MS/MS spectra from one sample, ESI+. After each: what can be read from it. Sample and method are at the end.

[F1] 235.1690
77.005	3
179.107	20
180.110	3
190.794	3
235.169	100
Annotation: Ion C15H23O2+, likely [M+H]+ of C15H22O2; structure open. RT 0.1 min.
Assigned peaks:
- 235.169 precursor
- 179.107 C11H15O2+

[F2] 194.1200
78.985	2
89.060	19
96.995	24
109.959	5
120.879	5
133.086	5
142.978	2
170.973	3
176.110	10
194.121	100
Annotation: Losses from the precursor: H2O to 176.110. Fragments with one fitting formula: 89.060 C4H9O2+. Often a marker: 89.060 (polyethylene glycol unit); isomers are possible. Formula: undetermined. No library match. RT 0.9 min.

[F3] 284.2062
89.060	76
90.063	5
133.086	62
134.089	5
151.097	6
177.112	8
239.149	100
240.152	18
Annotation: Tentatively 3,6,9,12,15-Pentaoxaheptadecan-1-ol, CCOCCOCCOCCOCCOCCO (C12H26O6, [M+NH4]+). Likely class: Organooxygen compounds. RT 1.0 min.
Assigned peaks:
- 239.149 C10H23O6+
- 151.097 C6H15O4+
- 133.086 C6H13O3+
- 89.060 C4H9O2+
Chance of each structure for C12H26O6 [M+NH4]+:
- 3,6,9,12,15-Pentaoxaheptadecan-1-ol, CCOCCOCCOCCOCCOCCO: 0.55
- not listed: 0.45

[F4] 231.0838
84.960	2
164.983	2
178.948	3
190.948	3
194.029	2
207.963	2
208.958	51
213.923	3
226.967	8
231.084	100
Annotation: Likely inorganic or metal-containing ion. RT 0.9 min.

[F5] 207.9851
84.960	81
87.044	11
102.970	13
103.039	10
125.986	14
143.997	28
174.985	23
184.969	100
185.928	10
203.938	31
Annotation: Likely inorganic or metal-containing ion. RT 1.0 min.

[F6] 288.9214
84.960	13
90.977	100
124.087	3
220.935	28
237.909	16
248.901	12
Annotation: Likely inorganic or metal-containing ion. RT 0.5 min.

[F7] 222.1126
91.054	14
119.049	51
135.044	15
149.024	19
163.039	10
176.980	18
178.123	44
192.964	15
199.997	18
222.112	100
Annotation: Best ion formula, uncertain: C12H16NO3+. RT 0.9 min.
Assigned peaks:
- 222.112 precursor
- 178.123 C11H16NO+
- 163.039 C9H7O3+
- 149.024 C8H5O3+
- 135.044 C8H7O2+
- 119.049 C8H7O+
- 91.054 C7H7+

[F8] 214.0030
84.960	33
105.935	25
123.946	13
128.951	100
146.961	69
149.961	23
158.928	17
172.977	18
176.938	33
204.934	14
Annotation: Likely inorganic or metal-containing ion. RT 1.0 min.

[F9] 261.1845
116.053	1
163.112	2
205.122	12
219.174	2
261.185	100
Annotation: Ion C17H25O2+, likely [M+H]+ of C17H24O2; structure open. RT 0.2 min.
Assigned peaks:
- 261.185 precursor
- 219.174 C15H23O+
- 205.122 C13H17O2+
- 163.112 C11H15O+
Chance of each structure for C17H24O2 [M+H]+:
- [4-(2,2,5-trimethylhex-4-en-3-yl)phenyl] acetate, CC(=O)Oc1ccc(C(C=C(C)C)C(C)(C)C)cc1: 0.10
- not listed: 0.90

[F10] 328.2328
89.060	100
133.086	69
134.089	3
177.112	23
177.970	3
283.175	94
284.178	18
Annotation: Tentatively CCOCCOCCOCCOCCOCCOCCO (C14H30O7, [M+NH4]+). Likely class: Organooxygen compounds. RT 1.0 min.
Assigned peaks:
- 283.175 C12H27O7+
- 177.112 C8H17O4+
- 133.086 C6H13O3+
- 89.060 C4H9O2+
Chance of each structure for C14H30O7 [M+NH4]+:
- CCOCCOCCOCCOCCOCCOCCO: 0.62
- not listed: 0.38

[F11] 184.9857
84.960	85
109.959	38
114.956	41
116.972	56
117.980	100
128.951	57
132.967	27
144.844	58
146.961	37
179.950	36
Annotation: Likely inorganic or metal-containing ion. RT 0.8 min.

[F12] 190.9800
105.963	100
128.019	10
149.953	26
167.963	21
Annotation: Likely inorganic or metal-containing ion. RT 0.6 min.

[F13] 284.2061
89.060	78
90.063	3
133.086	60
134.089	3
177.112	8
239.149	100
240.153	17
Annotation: Tentatively 3,6,9,12,15-Pentaoxaheptadecan-1-ol, CCOCCOCCOCCOCCOCCO (C12H26O6, [M+NH4]+). RT 0.9 min.
Assigned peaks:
- 239.149 C10H23O6+
- 133.086 C6H13O3+
- 89.060 C4H9O2+
Chance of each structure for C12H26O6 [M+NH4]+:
- 3,6,9,12,15-Pentaoxaheptadecan-1-ol, CCOCCOCCOCCOCCOCCO: 0.55
- not listed: 0.45

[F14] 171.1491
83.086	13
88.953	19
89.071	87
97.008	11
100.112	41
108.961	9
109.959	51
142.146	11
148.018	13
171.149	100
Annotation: Ion C9H19N2O+, likely [M+H]+ of C9H18N2O; structure open. RT 0.7 min.
Assigned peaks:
- 171.149 precursor
- 100.112 C6H14N+
- 89.071 C3H9N2O+
- 83.086 C6H11+

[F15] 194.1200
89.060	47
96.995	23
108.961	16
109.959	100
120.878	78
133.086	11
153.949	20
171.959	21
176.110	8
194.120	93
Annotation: Fragments with one fitting formula: 89.060 C4H9O2+. Often a marker: 89.060 (polyethylene glycol unit); isomers are possible. Formula: undetermined. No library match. RT 0.8 min.

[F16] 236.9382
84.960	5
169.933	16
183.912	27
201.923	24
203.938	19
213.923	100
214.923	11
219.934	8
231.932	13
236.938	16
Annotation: Likely inorganic or metal-containing ion. RT 1.0 min.

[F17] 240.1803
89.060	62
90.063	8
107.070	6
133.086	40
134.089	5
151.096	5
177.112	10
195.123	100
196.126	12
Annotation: Likely 3,6,9,12-Tetraoxatetradecan-1-ol, CCOCCOCCOCCOCCO (C10H22O5, [M+NH4]+). Likely class: Organooxygen compounds. RT 1.0 min.
Assigned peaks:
- 195.123 C8H19O5+
- 177.112 C8H17O4+
- 151.096 C6H15O4+ (*OCCOCCOCCO)
- 107.070 C4H11O3+ (*OCCOCCO)
- 89.060 C4H9O2+
Chance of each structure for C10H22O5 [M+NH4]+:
- 3,6,9,12-Tetraoxatetradecan-1-ol, CCOCCOCCOCCOCCO: 0.73
- not listed: 0.27

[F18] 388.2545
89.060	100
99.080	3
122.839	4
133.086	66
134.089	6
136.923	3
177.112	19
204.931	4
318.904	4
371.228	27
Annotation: Likely Octaethylene glycol, OCCOCCOCCOCCOCCOCCOCCOCCO (C16H34O9, [M+NH4]+). Likely class: Organooxygen compounds. RT 1.0 min.
Assigned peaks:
- 371.228 C16H35O9+
- 177.112 C8H17O4+ (*CCOCCOCCOCCO)
- 133.086 C6H13O3+ (*CCOCCOCCO)
- 89.060 C4H9O2+ (*CCOCCO)
Chance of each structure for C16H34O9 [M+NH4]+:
- Octaethylene glycol, OCCOCCOCCOCCOCCOCCOCCOCCO: 0.90
- not listed: 0.10

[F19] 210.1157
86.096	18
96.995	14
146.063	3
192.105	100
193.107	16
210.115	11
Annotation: Ion C8H20NO3S+, likely [M+H]+ of C8H19NO3S; structure open. A better scan would help confirm this. RT 0.9 min.
Assigned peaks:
- 210.115 precursor
- 192.105 C8H18NO2S+
- 96.995 CH5O3S+
- 86.096 C5H12N+

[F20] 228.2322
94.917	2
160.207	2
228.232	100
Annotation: Best ion formula, uncertain: C14H30NO+. A better scan would help confirm this. RT 0.4 min.

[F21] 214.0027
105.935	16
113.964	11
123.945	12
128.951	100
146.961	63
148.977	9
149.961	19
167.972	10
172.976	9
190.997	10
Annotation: Likely inorganic or metal-containing ion. RT 0.9 min.

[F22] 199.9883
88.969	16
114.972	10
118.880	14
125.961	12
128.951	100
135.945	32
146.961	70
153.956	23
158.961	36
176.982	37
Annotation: Likely inorganic or metal-containing ion. RT 0.9 min.

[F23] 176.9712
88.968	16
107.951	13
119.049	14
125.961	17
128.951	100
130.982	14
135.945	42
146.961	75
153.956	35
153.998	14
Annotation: Likely inorganic or metal-containing ion. RT 1.0 min.

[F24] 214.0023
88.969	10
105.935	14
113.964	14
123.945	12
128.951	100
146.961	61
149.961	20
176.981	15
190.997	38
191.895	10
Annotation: Likely inorganic or metal-containing ion. RT 0.7 min.

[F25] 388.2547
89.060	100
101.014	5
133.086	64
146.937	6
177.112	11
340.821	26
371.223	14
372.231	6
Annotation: [M+NH4]+ of C16H34O9; probably Octaethylene glycol, OCCOCCOCCOCCOCCOCCOCCOCCO or a near isomer. Likely class: Organooxygen compounds. RT 0.9 min.
Assigned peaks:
- 177.112 C8H17O4+
- 133.086 C6H13O3+
- 89.060 C4H9O2+
Chance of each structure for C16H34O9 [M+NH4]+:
- Octaethylene glycol, OCCOCCOCCOCCOCCOCCOCCOCCO: 0.44
- not listed: 0.56

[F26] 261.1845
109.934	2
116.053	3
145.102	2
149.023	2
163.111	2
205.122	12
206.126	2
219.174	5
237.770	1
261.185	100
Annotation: Ion C17H25O2+, likely [M+H]+ of C17H24O2; structure open. A better scan would help confirm this. RT 0.3 min.
Assigned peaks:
- 261.185 precursor
- 219.174 C15H23O+
- 205.122 C13H17O2+
- 163.111 C11H15O+
- 145.102 C11H13+

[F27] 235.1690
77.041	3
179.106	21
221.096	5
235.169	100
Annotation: Ion C15H23O2+, likely [M+H]+ of C15H22O2; structure open. RT 0.2 min.
Assigned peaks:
- 235.169 precursor
- 179.106 C11H15O2+

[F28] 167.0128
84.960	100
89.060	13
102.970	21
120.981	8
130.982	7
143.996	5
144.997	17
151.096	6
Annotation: Likely inorganic or metal-containing ion. RT 1.0 min.

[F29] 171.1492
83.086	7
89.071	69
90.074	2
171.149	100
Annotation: Ion C9H19N2O+, likely [M+H]+ of C9H18N2O; structure open. RT 0.5 min.
Assigned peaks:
- 171.149 precursor
- 89.071 C3H9N2O+
- 83.086 C6H11+
Chance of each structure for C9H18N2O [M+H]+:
- 3-Cyclohexyl-1,1-dimethylurea, CN(C)C(=O)NC1CCCCC1: 0.24
- 1-Cyclohexyl-3-ethylurea, CCNC(=O)NC1CCCCC1: 0.05
- not listed: 0.71

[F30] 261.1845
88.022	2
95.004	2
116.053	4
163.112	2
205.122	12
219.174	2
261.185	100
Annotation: Best ion formula, uncertain: C17H25O2+. RT 0.1 min.
Assigned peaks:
- 261.185 precursor
- 219.174 C15H23O+
- 205.122 C13H17O2+
- 163.112 C11H15O+
Chance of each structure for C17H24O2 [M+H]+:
- 3,6a-diethyl-2,3,5,6,8,9-hexahydro-1H-benzo[f]chromen-7-one, CCC1CCC2=C(CCC3(CC)C(=O)CCC=C23)O1: 0.14
- not listed: 0.86

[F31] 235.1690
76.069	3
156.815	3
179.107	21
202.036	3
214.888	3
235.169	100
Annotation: Ion C15H23O2+, likely [M+H]+ of C15H22O2; structure open. RT 0.3 min.
Assigned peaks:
- 235.169 precursor
- 179.107 C11H15O2+

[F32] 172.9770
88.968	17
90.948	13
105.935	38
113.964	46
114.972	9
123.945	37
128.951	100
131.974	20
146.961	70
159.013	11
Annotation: Likely inorganic or metal-containing ion. RT 0.8 min.

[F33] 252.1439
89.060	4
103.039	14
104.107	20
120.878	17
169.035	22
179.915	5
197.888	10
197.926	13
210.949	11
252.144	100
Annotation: Best ion formula, uncertain: C10H22NO6+. A better scan would help confirm this. RT 0.8 min.

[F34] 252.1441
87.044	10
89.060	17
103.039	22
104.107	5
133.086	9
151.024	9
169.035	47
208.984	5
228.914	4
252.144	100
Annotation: Fragments with one fitting formula: 133.086 C6H13O3+, 104.107 C5H14NO+, 103.039 C4H7O3+, 89.060 C4H9O2+, 87.044 C4H7O2+. Often a marker: 133.086 (polyethylene glycol unit), 89.060 (polyethylene glycol unit); isomers are possible. Formula: undetermined. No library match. RT 1.0 min.

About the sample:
Acquired on: Q Exactive
Study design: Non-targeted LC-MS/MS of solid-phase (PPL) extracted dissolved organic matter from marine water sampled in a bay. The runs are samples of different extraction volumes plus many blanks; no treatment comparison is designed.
Sample: method: positive mode; run type: blank
Dataset: Marine DOM Hawaii K-Bay Survey
Keywords: DOM, K-Bay, Hawaii, Environmental Metabolomics
Repository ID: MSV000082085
